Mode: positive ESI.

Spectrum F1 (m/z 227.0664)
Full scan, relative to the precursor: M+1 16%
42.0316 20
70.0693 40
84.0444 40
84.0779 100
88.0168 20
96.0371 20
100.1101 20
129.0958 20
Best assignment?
Tentative composition C9H11N2O5+. A better scan would help confirm this. Some main peaks are unassigned, so the spectrum may be mixed. Eluted at 7.9 min.

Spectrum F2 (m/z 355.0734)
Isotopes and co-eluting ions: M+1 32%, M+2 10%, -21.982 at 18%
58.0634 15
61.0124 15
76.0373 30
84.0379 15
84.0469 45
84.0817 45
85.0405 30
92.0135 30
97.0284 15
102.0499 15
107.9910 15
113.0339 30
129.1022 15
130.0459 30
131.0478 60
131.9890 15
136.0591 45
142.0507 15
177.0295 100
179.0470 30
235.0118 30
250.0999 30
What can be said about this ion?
Fragments with one fitting formula: 85.0405 C3H5N2O+, 84.0817 C5H10N+. Eluted at 7.9 min.

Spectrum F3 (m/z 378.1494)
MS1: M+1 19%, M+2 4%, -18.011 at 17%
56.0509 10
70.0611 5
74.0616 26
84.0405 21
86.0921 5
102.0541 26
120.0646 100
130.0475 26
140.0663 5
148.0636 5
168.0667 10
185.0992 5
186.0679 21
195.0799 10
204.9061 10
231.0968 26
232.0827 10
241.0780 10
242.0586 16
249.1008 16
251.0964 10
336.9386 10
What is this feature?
C14H24N3O9+; most likely C14H23N3O9 as [M+H]+. No structure assigned. Likely class: Carboxylic acids and derivatives. (p = 0.78). Eluted at 7.9 min.
Candidates for C14H23N3O9 [M+H]+, with the chance of each: Glu-Glu-Thr, CC(O)C(NC(=O)C(CCC(=O)O)NC(=O)C(N)CCC(=O)O)C(=O)O (29%); CC(O)C(NC(=O)CCC(NC(=O)CCC(N)C(=O)O)C(=O)O)C(=O)O (5%); CC(O)C(NC(=O)C(CCC(=O)O)NC(=O)CCC(N)C(=O)O)C(=O)O (in silico) (4%); not listed (62%)
Fragment ions: m/z 102.0541 C4H8NO2+; m/z 120.0646 C4H10NO3+; m/z 231.0968 C9H15N2O5+; m/z 232.0827 C9H14NO6+

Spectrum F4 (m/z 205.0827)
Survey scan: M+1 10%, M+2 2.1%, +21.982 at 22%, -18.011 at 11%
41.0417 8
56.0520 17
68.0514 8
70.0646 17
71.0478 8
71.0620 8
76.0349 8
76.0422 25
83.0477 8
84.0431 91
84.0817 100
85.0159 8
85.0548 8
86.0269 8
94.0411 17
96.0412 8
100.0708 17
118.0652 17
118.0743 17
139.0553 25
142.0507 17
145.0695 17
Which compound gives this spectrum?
Tentative composition C7H13N2O5+. A better scan would help confirm this. (p = 0.79). Eluted at 7.9 min.
Candidates for C7H12N2O5 [M+H]+, with the chance of each: Glutamylglycine, NC(CCC(=O)NCC(=O)O)C(=O)O (16%); glycyl-glutamate, NCC(=O)NC(CCC(=O)O)C(=O)O (6%); NC(CCC(=O)O)C(=O)NCC(=O)O (5%); not listed (73%)
Fragment ions: m/z 70.0646 C4H8N+; m/z 71.0478 C4H7O+; m/z 83.0477 C5H7O+; m/z 84.0431 C4H6NO+; m/z 84.0817 C5H10N+; m/z 142.0507 C6H8NO3+ (loss of CH5NO2)

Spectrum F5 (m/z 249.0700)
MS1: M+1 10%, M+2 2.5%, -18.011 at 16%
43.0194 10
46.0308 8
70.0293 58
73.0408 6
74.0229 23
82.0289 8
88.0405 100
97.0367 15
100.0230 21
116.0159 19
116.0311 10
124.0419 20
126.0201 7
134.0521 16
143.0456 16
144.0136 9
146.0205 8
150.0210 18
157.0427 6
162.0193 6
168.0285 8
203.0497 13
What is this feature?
Fragments with one fitting formula: 88.0405 C3H6NO2+, 82.0289 C4H4NO+, 74.0229 C2H4NO2+, 73.0408 C2H5N2O+, 70.0293 C3H4NO+. Eluted at 7.9 min.

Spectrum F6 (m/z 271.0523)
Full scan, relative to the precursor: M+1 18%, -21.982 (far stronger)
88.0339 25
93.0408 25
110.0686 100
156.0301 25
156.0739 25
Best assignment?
Candidate ion formulas, none certain: C8H12N2NaO7+ (score 0.21, explains 67%). Eluted at 7.9 min.

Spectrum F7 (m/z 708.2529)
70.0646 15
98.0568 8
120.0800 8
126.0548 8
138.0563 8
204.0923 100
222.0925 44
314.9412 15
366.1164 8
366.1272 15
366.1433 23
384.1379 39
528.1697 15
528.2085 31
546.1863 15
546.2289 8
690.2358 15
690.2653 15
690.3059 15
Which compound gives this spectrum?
Tentative composition C26H46NO21+. This ion alone may not settle the call. (p = 0.50) The spectrum may be mixed. Eluted at 7.9 min.
Fragment ions: m/z 70.0646 C4H8N+; m/z 120.0800 C8H10N+; m/z 126.0548 C6H8NO2+; m/z 222.0925 C15H12NO+; m/z 366.1164 C17H20NO8+; m/z 528.1697 C23H30NO13+; m/z 546.1863 C16H36NO19+

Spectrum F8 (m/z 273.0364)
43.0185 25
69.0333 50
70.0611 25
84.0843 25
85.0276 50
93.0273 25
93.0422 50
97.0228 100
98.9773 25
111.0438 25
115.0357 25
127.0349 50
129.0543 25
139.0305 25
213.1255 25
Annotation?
Composition C7H14O9P+; not identified further. A better scan would help confirm this. Some main peaks are unassigned, so the spectrum may be mixed. Eluted at 7.9 min.

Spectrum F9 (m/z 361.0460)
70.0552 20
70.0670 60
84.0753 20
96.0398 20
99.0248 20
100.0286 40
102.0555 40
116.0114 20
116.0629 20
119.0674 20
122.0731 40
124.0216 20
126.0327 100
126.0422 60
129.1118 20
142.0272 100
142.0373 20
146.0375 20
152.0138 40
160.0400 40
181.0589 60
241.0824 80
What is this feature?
C11H18KN2O7S+; most likely C11H18N2O7S as [M+K]+. No structure assigned. Likely class: Carboxylic acids and derivatives. This ion alone may not settle the call. (p = 0.85) The spectrum may be mixed. Eluted at 7.9 min.
Fragment ions: m/z 99.0248 C5H7S+; m/z 102.0555 C4H8NO2+; m/z 116.0114 C2H7KNO2+; m/z 124.0216 C6H6NS+; m/z 146.0375 C7H9KN+; m/z 160.0400 C9H6NO2+; m/z 181.0589 C8H9N2O3+

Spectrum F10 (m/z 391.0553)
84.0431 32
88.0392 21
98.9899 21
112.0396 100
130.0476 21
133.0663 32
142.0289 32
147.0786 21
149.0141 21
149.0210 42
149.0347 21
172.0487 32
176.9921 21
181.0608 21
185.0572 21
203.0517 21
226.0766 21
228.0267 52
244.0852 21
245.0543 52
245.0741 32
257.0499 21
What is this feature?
Candidate ion formulas, none certain: C12H15N4O9S+ (score 0.22, explains 100%). Fragments with one fitting formula: 112.0396 C5H6NO2+, 88.0392 C3H6NO2+. The spectrum may be mixed. Eluted at 7.9 min.

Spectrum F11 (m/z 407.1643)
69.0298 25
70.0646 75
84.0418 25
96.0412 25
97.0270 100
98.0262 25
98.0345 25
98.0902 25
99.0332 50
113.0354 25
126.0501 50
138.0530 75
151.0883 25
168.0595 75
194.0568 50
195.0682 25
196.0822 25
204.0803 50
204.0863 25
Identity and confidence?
Tentative composition C16H27N2O10+. (p = 0.55) The spectrum may be mixed. Eluted at 7.9 min.
Candidates, with the chance of each: NAGOS-2, CC(=O)NC1C(O)OC(CO)C(OC2OC(CO)C(O)C(O)C2NC(C)=O)C1O as [M+H-H2O]+ (30%); CC(=O)NC1C(OC2C3COC(O3)C(NC(C)=O)C2O)OC(CO)C(O)C1O as [M+H]+ (4%); not listed (66%)
Fragment ions: m/z 70.0646 C4H8N+; m/z 97.0270 C5H5O2+; m/z 113.0354 C4H5N2O2+; m/z 196.0822 C6H14NO6+; m/z 204.0803 C15H10N+; m/z 204.0863 C8H14NO5+

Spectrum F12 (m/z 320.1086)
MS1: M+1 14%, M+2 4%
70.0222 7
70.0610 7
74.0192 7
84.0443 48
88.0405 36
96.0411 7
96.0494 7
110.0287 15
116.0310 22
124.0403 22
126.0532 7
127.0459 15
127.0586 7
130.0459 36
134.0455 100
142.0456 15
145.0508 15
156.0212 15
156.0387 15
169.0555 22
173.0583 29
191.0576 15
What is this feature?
Fragments with one fitting formula: 88.0405 C3H6NO2+, 84.0443 C4H6NO+. Eluted at 7.9 min.

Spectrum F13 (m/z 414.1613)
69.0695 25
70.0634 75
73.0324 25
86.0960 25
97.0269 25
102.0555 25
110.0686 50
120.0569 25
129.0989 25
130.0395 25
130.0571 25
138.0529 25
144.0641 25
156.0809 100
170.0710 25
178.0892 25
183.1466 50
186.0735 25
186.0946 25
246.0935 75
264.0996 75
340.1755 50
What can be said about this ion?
Fragments with one fitting formula: 156.0809 C11H10N+, 102.0555 C4H8NO2+, 86.0960 C5H12N+, 69.0695 C5H9+. The spectrum may be mixed. Eluted at 7.9 min.

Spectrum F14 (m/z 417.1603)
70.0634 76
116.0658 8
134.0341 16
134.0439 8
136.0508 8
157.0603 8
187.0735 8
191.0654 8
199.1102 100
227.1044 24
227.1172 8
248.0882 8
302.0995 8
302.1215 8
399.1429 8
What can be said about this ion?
Tentative composition C16H25N4O9+. (p = 0.55). Eluted at 7.9 min.
Fragment ions: m/z 134.0341 C6H4N3O+; m/z 134.0439 C4H8NO4+; m/z 136.0508 C6H6N3O+; m/z 157.0603 C6H9N2O3+; m/z 191.0654 C6H11N2O5+; m/z 227.1172 C14H15N2O+; m/z 248.0882 C8H14N3O6+; m/z 302.0995 C11H16N3O7+

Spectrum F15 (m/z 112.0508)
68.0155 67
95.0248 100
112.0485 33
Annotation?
C4H6N3O+; most likely C4H5N3O as [M+H]+. No structure assigned. (p = 0.98). Eluted at 7.9 min.
Candidates for C4H5N3O [M+H]+, with the chance of each: Cytosine, N=c1ccnc(O)[nH]1 (14%); not listed (86%)
Fragment ions: m/z 95.0248 C4H3N2O+ (loss of NH3)

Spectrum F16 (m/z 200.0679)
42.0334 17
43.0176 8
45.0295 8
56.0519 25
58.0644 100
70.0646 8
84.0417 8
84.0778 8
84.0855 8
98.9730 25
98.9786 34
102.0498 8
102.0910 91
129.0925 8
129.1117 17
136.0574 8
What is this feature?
Tentative composition C5H15NO5P+. This spectrum alone may not be enough to confirm it. (p = 0.56). Eluted at 7.9 min.
Candidates for C5H14NO5P [M+H]+, with the chance of each: 2-[2-hydroxyethyl(methyl)amino]ethyl dihydrogen phosphate, CN(CCO)CCOP(=O)(O)O (in silico) (12%); not listed (88%)
Fragment ions: m/z 42.0334 C2H4N+; m/z 43.0176 C2H3O+; m/z 58.0644 C3H8N+; m/z 70.0646 C4H8N+; m/z 102.0910 C5H12NO+ (loss of H3PO4)

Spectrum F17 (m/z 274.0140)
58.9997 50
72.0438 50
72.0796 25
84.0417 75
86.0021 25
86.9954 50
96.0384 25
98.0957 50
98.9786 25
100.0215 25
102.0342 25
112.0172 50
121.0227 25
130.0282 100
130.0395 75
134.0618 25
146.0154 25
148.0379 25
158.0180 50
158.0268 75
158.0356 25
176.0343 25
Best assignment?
Candidate ion formulas, none certain: C11H9NNaO4S+ (score 0.11, explains 83%). Fragments with one fitting formula: 102.0342 C7H4N+, 72.0796 C4H10N+, 72.0438 C3H6NO+. Eluted at 7.9 min.

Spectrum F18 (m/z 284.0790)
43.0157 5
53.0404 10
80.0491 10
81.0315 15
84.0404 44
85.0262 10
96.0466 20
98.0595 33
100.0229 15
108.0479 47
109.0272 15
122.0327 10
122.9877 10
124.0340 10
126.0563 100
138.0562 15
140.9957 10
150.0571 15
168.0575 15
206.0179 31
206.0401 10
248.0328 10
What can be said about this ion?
Losses from the precursor: C6H8O6 to 108.0479. Fragments with one fitting formula: 80.0491 C5H6N+. Eluted at 7.9 min.

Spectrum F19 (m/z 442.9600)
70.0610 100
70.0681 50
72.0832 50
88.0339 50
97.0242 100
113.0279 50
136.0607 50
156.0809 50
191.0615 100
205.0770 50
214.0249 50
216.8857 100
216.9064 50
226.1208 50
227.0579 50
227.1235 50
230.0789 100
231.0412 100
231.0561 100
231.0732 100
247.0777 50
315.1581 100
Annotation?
Tentative composition C9H14KN2O12P2+. This ion alone may not settle the call. Eluted at 7.9 min.

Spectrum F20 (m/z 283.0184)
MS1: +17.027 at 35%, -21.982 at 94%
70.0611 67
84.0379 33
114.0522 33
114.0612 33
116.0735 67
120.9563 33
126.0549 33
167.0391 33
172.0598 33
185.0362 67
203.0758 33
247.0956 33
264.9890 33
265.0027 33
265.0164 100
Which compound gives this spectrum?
Composition C6H13NaO9P+; not identified further. A better scan would help confirm this. Some main peaks are unassigned, so the spectrum may be mixed. Eluted at 7.9 min.

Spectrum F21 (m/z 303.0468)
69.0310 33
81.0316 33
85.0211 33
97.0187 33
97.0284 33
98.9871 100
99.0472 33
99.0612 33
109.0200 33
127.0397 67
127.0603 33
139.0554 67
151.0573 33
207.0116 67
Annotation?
Tentative composition C8H16O10P+. Some main peaks are unassigned, so the spectrum may be mixed. Eluted at 7.9 min.

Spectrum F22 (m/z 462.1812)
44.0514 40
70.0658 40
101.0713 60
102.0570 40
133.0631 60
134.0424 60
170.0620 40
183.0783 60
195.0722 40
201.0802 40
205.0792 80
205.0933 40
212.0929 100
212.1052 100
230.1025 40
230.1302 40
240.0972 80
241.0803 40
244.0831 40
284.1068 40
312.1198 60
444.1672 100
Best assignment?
Fragments with one fitting formula: 101.0713 C4H9N2O+, 70.0658 C4H8N+. Eluted at 7.9 min.

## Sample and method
Species: Homo sapiens
Mass spectrometer: ABI Sciex 6600 TripleTOF
This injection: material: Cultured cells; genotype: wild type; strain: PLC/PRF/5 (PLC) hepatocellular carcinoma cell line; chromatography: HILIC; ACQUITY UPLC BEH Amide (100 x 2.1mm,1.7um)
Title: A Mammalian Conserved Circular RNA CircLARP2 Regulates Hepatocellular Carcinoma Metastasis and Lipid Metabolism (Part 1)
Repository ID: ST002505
